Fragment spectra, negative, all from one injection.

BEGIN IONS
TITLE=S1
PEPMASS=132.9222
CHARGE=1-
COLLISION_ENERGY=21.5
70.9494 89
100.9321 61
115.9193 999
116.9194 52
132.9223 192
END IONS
Likely inorganic or metal-containing ion. A better scan would help confirm this. RT 32.2 min.

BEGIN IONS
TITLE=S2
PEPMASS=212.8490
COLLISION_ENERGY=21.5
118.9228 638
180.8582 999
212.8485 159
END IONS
Likely inorganic or metal-containing ion. The spectrum may be mixed. RT 32.2 min.

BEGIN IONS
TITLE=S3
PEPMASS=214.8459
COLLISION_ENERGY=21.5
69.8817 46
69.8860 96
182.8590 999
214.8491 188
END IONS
Likely inorganic or metal-containing ion. The spectrum may be mixed. RT 32.2 min.

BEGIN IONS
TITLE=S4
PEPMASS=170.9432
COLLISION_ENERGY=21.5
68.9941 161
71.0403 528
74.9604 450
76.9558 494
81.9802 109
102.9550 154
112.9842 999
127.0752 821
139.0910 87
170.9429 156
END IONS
Likely inorganic or metal-containing ion. The spectrum may be mixed. RT 32.2 min.

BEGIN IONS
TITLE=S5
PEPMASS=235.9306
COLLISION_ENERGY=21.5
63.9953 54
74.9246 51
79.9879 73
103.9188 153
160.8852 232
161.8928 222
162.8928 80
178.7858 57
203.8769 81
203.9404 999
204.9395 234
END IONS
Likely inorganic or metal-containing ion. RT 32.2 min.

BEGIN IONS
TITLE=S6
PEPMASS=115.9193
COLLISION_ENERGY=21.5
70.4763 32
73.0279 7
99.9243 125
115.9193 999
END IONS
Likely inorganic or metal-containing ion. A better scan would help confirm this. RT 32.2 min.

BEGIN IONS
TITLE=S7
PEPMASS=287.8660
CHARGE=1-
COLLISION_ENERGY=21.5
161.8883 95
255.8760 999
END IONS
Likely inorganic or metal-containing ion. A better scan would help confirm this. RT 32.2 min.

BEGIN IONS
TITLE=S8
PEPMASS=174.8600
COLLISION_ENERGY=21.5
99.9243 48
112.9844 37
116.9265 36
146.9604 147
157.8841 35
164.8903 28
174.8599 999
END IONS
Likely inorganic or metal-containing ion. RT 32.2 min.

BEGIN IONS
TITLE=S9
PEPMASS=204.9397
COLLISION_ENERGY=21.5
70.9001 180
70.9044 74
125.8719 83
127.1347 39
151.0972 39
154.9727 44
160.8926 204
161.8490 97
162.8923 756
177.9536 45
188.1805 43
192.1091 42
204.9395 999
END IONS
Likely inorganic or metal-containing ion. RT 32.2 min.

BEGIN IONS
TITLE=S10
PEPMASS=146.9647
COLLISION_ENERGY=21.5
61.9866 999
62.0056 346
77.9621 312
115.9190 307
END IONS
Likely inorganic or metal-containing ion. The spectrum may be mixed. RT 32.3 min.

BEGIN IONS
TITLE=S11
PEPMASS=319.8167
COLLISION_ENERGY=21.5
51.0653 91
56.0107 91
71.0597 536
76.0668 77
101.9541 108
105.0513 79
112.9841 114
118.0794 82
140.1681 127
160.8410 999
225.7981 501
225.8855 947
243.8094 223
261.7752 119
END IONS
Likely inorganic or metal-containing ion. RT 32.1 min.

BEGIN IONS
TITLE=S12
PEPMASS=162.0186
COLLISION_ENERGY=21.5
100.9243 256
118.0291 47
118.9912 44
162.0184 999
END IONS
Likely inorganic or metal-containing ion. A better scan would help confirm this. RT 32.2 min.

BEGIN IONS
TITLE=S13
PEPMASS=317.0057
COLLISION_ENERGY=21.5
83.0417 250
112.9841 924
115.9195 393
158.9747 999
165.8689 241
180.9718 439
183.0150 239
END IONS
Likely inorganic or metal-containing ion. RT 32.2 min.

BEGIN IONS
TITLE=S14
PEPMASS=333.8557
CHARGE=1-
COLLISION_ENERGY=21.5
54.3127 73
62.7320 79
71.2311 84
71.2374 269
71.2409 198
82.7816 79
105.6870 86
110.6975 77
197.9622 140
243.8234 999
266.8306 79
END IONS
Likely inorganic or metal-containing ion. A better scan would help confirm this. RT 32.2 min.

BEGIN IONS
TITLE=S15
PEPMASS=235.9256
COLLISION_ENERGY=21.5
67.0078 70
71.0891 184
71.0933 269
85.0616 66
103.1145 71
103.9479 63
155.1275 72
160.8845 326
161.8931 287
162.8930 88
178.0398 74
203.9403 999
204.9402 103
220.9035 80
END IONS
Likely inorganic or metal-containing ion. RT 32.2 min.

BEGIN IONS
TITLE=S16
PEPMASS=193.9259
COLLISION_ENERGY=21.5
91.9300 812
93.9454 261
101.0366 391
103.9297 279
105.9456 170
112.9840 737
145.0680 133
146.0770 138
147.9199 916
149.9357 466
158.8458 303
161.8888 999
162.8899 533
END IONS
Likely inorganic or metal-containing ion. The spectrum may be mixed. RT 32.2 min.

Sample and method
Source: Solanum lycopersicum
MS platform: Thermo Q Exactive Plus Orbitrap
Run details: extract: isopropanol/chloroform/methanol lipid extraction; treatment: hypoxia (48 h waterlogging); method: C30 reversed phase, negative mode; strain: Moneymaker; material: roots; chromatography: Reversed phase; Thermo Accucore C30 (150 x 2.1mm,2.6um)
Data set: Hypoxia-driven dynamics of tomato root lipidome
